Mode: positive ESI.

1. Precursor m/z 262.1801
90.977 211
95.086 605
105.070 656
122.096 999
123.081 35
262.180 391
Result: Likely formula C16H23NO2 ([M+H]+, ion C16H24NO2+). (p = 0.82). RT 216 s.
Assigned peaks: m/z 262.180 precursor; m/z 122.096 C8H12N+; m/z 105.070 C8H9+; m/z 95.086 C7H11+

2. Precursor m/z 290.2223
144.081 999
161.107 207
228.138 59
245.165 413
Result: Likely formula C17H24N2O ([M+NH4]+, ion C17H28N3O+). Likely class: Indoles and derivatives. (p = 0.87). RT 233 s.
Ranked candidates for C17H24N2O [M+NH4]+: C7:0 Tryptamine, CCCCCCC(=O)NCCc1c[nH]c2ccccc12 (in silico) 0.15; something else 0.85
Assigned peaks: m/z 245.165 C15H21N2O+ (loss of C2H7N); m/z 161.107 C10H13N2+; m/z 144.081 C10H10N+

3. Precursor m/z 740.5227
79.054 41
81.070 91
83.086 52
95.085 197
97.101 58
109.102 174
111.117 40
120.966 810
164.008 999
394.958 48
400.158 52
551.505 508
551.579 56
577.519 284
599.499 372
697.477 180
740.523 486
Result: Likely formula C39H76NO8P ([M+Na]+, ion C39H76NNaO8P+). (p = 0.86). RT 337 s.
Assigned peaks: m/z 740.523 precursor; m/z 697.477 C37H71NaO8P+ (loss of C2H5N); m/z 551.505 C35H67O4+; m/z 164.008 C2H8NNaO4P+; m/z 109.102 C8H13+; m/z 97.101 C7H13+; m/z 95.085 C7H11+; m/z 83.086 C6H11+; m/z 81.070 C6H9+; m/z 79.054 C6H7+

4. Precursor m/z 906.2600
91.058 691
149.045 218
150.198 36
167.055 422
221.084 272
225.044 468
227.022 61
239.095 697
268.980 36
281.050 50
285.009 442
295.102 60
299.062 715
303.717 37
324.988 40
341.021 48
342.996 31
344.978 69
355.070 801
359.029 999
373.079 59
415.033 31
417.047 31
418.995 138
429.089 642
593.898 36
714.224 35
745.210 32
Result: Reads as siloxane background ion. (p = 0.95). RT 358 s.

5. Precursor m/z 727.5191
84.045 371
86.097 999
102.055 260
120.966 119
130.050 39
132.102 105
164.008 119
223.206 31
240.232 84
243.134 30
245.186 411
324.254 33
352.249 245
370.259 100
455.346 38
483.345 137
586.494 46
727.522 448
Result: Small ions: 132.102 C6H14NO2+, 102.055 C4H8NO2+, 86.097 C5H12N+, 84.045 C4H6NO+. Possible markers: 86.097 (leucine or isoleucine immonium), 84.045 (glutamate or glutamine fragment). No confident formula. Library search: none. RT 313 s.

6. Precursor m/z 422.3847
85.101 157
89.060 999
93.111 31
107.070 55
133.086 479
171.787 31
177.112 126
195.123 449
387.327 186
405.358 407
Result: [M+NH4]+ of C23H48O5; a weak lead is 2-[2-[2-(2-pentadecoxyethoxy)ethoxy]ethoxy]ethanol, CCCCCCCCCCCCCCCOCCOCCOCCOCCO or something close to it. (p = 0.69). RT 349 s.
Ranked candidates for C23H48O5 [M+NH4]+: 2-[2-[2-(2-pentadecoxyethoxy)ethoxy]ethoxy]ethanol, CCCCCCCCCCCCCCCOCCOCCOCCOCCO 0.69; something else 0.31
Assigned peaks: m/z 405.358 C23H49O5+ (loss of NH3); m/z 195.123 C8H19O5+; m/z 107.070 C4H11O3+; m/z 85.101 C6H13+

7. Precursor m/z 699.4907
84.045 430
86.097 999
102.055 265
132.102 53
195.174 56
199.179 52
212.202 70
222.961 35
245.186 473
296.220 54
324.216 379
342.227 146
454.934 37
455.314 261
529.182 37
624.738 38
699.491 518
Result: Likely formula C36H66N4O9 ([M+H]+, ion C36H67N4O9+). (p = 0.86). RT 302 s.
Ranked candidates for C36H66N4O9 [M+H]+: CC(C)CCCCCCCC(O)CC(=O)NC(CCC(=O)O)C(=O)NC(CC(C)C)C(=O)NC(CC(C)C)C(=O)NC(CC(C)C)C(=O)O (in silico) 0.10; something else 0.90
Assigned peaks: m/z 699.491 precursor; m/z 342.227 C18H32NO5+; m/z 245.186 C12H25N2O3+; m/z 212.202 C13H26NO+; m/z 195.174 C13H23O+; m/z 132.102 C6H14NO2+; m/z 102.055 C4H8NO2+; m/z 86.097 C5H12N+; m/z 84.045 C4H6NO+

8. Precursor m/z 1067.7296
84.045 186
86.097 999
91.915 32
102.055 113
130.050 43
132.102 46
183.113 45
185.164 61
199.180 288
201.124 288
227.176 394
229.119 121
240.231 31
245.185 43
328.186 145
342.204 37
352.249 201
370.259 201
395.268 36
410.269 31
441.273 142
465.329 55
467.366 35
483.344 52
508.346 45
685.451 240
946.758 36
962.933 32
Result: Likely formula C54H95N7O13 ([M+NH4]+, ion C54H99N8O13+). Likely class: Peptidomimetics. (p = 0.96). RT 345 s.
Ranked candidates for C54H95N7O13 [M+NH4]+: Surfactin D, CC(C)CCCCCCCCCCC1CC(=O)NC(CCC(=O)O)C(=O)NC(CC(C)C)C(=O)NC(CC(C)C)C(=O)NC(C(C)C)C(=O)NC(CC(=O)O)C(=O)NC(CC(C)C)C(=O)NC(CC(C)C)C(=O)O1 0.10; something else 0.90
Assigned peaks: m/z 328.186 C15H26N3O5+; m/z 229.119 C10H17N2O4+; m/z 227.176 C12H23N2O2+; m/z 201.124 C9H17N2O3+; m/z 199.180 C11H23N2O+; m/z 185.164 C10H21N2O+; m/z 183.113 C9H15N2O2+; m/z 132.102 C6H14NO2+; m/z 130.050 C5H8NO3+; m/z 102.055 C4H8NO2+; m/z 86.097 C5H12N+; m/z 84.045 C4H6NO+

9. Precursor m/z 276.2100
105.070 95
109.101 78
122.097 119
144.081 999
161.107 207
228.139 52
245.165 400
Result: No confident formula. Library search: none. RT 234 s.

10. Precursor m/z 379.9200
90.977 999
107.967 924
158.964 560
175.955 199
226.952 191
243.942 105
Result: Reads as inorganic or metal-containing ion. (p = 0.80). RT 460 s.

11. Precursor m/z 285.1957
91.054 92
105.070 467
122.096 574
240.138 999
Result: Tentative composition C18H25N2O+. (p = 0.65). RT 249 s.
Assigned peaks: m/z 240.138 C16H18NO+ (loss of C2H7N); m/z 122.096 C8H12N+; m/z 105.070 C8H9+; m/z 91.054 C7H7+

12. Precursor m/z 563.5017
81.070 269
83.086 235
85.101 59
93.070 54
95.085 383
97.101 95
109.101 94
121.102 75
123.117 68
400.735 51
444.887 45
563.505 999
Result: Tentative composition C36H67O4+. (p = 0.63). RT 462 s.
Assigned peaks: m/z 563.505 precursor; m/z 123.117 C9H15+; m/z 121.102 C9H13+; m/z 109.101 C8H13+; m/z 97.101 C7H13+; m/z 95.085 C7H11+; m/z 93.070 C7H9+; m/z 85.101 C6H13+; m/z 83.086 C6H11+; m/z 81.070 C6H9+

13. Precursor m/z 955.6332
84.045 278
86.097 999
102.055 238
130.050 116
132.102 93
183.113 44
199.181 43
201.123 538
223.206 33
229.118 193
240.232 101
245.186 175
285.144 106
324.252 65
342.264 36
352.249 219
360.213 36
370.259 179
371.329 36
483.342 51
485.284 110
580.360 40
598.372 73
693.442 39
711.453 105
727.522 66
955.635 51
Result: Small ions: 132.102 C6H14NO2+, 130.050 C5H8NO3+, 102.055 C4H8NO2+, 86.097 C5H12N+, 84.045 C4H6NO+. Possible markers: 86.097 (leucine or isoleucine immonium), 84.045 (glutamate or glutamine fragment). No confident formula. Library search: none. RT 326 s.

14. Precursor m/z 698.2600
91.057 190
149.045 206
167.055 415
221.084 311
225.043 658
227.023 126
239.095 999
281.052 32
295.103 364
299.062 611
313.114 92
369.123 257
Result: Reads as siloxane background ion. (p = 0.95). RT 411 s.

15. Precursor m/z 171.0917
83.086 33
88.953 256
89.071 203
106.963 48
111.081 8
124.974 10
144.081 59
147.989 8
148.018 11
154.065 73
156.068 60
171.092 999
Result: Tentative composition C11H11N2+. May be an in-source fragment. RT 200 s.

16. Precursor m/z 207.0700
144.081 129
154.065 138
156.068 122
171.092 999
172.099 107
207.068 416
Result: Likely formula C11H11ClN2 ([M+H]+, ion C11H12ClN2+). (p = 0.81). RT 199 s.
Assigned peaks: m/z 207.068 precursor; m/z 172.099 C11H12N2+•; m/z 171.092 C11H11N2+ (loss of HCl); m/z 144.081 C10H10N+ (loss of CH2ClN)

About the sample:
Sample origin: Bacillus subtilis
Acquired on: Q Exactive
Medium: LB agar
Genotype: wild type
Time: 96 h
Project: Pseud Bac timecourse 2
